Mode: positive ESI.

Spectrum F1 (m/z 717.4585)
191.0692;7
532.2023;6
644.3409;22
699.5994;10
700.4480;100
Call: Tentative composition C42H61N4O6+. A better scan would help confirm this. Some main peaks are unassigned, so the spectrum may be mixed. Observed at 1666 s.

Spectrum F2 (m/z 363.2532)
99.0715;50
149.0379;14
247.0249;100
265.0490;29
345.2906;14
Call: Ion formula C22H35O4+; adduct and structure open. A better scan would help confirm this. Some main peaks are unassigned, so the spectrum may be mixed. Observed at 1480 s.

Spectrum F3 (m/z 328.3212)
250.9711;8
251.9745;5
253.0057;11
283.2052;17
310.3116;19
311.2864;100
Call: Tentative composition C20H42NO2+. Some main peaks are unassigned, so the spectrum may be mixed. Observed at 1596 s.

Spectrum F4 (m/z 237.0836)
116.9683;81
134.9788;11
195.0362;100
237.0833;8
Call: Probably not a sample metabolite as such: calcium adduct ion, CaC8H21O3S+. (p = 0.93). Observed at 1582 s.

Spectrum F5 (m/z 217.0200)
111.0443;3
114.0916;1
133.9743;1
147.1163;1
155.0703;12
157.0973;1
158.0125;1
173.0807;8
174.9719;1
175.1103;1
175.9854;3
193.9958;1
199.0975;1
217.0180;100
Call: Not annotated. Observed at 1501 s.

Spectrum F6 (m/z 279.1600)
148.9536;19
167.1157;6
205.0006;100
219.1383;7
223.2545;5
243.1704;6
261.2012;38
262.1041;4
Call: Ion formula C16H23O4+; adduct and structure open. A better scan would help confirm this. Some main peaks are unassigned, so the spectrum may be mixed. Observed at 1495 s.

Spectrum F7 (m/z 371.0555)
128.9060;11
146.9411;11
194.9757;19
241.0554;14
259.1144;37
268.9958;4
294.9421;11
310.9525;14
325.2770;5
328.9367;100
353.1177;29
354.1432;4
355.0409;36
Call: Likely metal adduct ion. A better scan would help confirm this. (p = 0.61). Observed at 1590 s.

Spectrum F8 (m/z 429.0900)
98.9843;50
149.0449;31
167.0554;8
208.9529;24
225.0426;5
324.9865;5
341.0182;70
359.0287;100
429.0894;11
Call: Likely siloxane background ion. (p = 0.95). Observed at 1598 s.

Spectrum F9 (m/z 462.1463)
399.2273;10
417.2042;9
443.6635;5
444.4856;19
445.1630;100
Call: Likely siloxane background ion. A better scan would help confirm this. (p = 0.93). Observed at 1503 s.

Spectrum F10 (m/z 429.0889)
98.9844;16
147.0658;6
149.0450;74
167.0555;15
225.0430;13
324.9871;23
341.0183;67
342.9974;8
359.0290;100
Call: Likely siloxane background ion. (p = 0.95). Observed at 1526 s.

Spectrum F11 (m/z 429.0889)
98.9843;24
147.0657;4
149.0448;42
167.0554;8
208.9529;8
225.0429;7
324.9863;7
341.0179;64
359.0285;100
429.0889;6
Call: Likely siloxane background ion. (p = 0.95). Observed at 1653 s.

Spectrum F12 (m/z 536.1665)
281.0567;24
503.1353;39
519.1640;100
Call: Likely siloxane background ion. A better scan would help confirm this. (p = 0.93). Observed at 1544 s.

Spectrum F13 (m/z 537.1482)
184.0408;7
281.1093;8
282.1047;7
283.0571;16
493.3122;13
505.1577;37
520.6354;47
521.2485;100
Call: Likely siloxane background ion. A better scan would help confirm this. (p = 0.93). Observed at 1433 s.

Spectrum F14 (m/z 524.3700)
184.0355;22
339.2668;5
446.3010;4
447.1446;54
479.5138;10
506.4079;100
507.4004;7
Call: Ion formula C26H55NO7P+; adduct and structure open. A better scan would help confirm this. Some main peaks are unassigned, so the spectrum may be mixed. Observed at 1557 s.

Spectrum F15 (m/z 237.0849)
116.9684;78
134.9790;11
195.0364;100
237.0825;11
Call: Probably not a sample metabolite as such: calcium adduct ion, CaC8H21O3S+. (p = 0.93). Observed at 1643 s.

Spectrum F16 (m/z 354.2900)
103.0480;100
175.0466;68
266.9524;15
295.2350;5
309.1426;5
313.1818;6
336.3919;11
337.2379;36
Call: Likely siloxane background ion. A better scan would help confirm this. (p = 0.93). Observed at 1468 s.

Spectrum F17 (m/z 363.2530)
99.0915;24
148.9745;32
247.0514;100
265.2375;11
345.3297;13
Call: Ion formula C22H35O4+; adduct and structure open. A better scan would help confirm this. Some main peaks are unassigned, so the spectrum may be mixed. Observed at 1549 s.

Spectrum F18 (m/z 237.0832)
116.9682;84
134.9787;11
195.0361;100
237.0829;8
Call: Probably not a sample metabolite as such: calcium adduct ion, CaC8H21O3S+. (p = 0.93). Observed at 1516 s.

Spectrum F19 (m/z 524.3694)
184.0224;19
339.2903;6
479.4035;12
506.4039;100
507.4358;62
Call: Tentative composition C26H55NO7P+. A better scan would help confirm this. Some main peaks are unassigned, so the spectrum may be mixed. Observed at 1625 s.

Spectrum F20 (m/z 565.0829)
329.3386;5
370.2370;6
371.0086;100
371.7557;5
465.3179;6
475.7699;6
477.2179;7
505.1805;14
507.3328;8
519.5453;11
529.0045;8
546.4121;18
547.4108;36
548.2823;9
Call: [M+H]+ of C16H26N2O16P2; a weak lead is dTDP-D-glucose, Cc1cn(C2CC(O)C(COP(=O)(O)OP(=O)(O)OC3OC(CO)C(O)C(O)C3O)O2)c(=O)[nH]c1=O or something close to it. (p = 0.58). Observed at 1659 s.
Ranked candidates for C16H26N2O16P2 [M+H]+: dTDP-D-glucose, Cc1cn(C2CC(O)C(COP(=O)(O)OP(=O)(O)OC3OC(CO)C(O)C(O)C3O)O2)c(=O)[nH]c1=O 0.58 | other 0.42

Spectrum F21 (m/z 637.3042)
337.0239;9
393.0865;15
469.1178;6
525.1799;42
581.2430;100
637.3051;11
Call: [M+H]+ of C33H50O8P2; best candidate, uncertain: CC(C)(C)c1ccc(OP2(=O)OCC3(CO2)COP(=O)(Oc2ccc(C(C)(C)C)cc2C(C)(C)C)OC3)c(C(C)(C)C)c1. A better scan would help confirm this. (p = 0.59). Observed at 1490 s.
Annotated peaks: m/z 337.0239 C11H15O8P2+ | m/z 393.0865 C15H23O8P2+ | m/z 469.1178 C21H27O8P2+ loss of C12H24 | m/z 525.1799 C25H35O8P2+ loss of C8H16 | m/z 581.2430 C29H43O8P2+ loss of C4H8 | m/z 637.3051 precursor
Ranked candidates for C33H50O8P2 [M+H]+: CC(C)(C)c1ccc(OP2(=O)OCC3(CO2)COP(=O)(Oc2ccc(C(C)(C)C)cc2C(C)(C)C)OC3)c(C(C)(C)C)c1 0.59 | other 0.41

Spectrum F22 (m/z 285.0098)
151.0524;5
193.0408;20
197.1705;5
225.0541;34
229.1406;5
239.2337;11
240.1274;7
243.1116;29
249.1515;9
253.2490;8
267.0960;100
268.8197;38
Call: Likely inorganic or metal-containing ion. A better scan would help confirm this. (p = 0.78). Observed at 1444 s.

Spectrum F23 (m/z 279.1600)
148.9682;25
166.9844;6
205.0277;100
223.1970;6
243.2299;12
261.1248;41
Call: Tentative composition C16H23O4+. A better scan would help confirm this. Some main peaks are unassigned, so the spectrum may be mixed. Observed at 1561 s.

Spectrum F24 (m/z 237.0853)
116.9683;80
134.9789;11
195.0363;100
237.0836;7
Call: Probably not a sample metabolite as such: calcium adduct ion, CaC8H21O3S+. (p = 0.93). Observed at 1455 s.

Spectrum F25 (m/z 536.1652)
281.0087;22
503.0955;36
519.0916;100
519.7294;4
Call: Likely siloxane background ion. A better scan would help confirm this. (p = 0.93). Observed at 1668 s.

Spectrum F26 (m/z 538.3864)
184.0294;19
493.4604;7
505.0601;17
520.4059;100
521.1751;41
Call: Tentative composition C27H57NO7P+. A better scan would help confirm this. Some main peaks are unassigned, so the spectrum may be mixed. Observed at 1522 s.

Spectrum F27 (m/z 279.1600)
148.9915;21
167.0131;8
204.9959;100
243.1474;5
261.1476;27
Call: Ion formula C16H23O4+; adduct and structure open. A better scan would help confirm this. Some main peaks are unassigned, so the spectrum may be mixed. Observed at 1621 s.

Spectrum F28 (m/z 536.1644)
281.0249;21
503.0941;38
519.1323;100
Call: Likely siloxane background ion. A better scan would help confirm this. (p = 0.93). Observed at 1605 s.

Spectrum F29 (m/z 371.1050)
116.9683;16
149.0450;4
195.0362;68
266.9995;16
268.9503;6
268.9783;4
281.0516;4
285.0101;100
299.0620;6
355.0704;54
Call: Likely siloxane background ion. (p = 0.95). Observed at 1454 s.

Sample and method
Species: Mus musculus
Acquired on: LTQ Orbitrap Velos
This injection: material: lung; method: lipidomics LC-MS/MS positive mode, LTQ Orbitrap Velos; time: 2 days
Study: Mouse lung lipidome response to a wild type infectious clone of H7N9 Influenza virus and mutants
